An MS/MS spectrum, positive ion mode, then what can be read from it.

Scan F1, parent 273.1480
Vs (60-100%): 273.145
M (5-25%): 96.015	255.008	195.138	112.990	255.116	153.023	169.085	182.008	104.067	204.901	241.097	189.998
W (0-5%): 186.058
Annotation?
Tentative composition C15H22NaO3+. Another ion of the same compound would help confirm this. Retention 816 s.

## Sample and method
Sample origin: Mus musculus
Mass spectrometer: 6545 Q-TOF LC/MS
Sample metadata: extract: chloroform-methanol-water (1:3:1); health: ARDS (acute respiratory distress syndrome); material: bronchoalveolar lavage fluid; latitude and longitude as deposited: 40.00 N, 83.02 W; treatment: IL-10 engineered extracellular vesicles
Title: Untargeted metabolomics of mice BALF (treatment of ARDS with EVs)
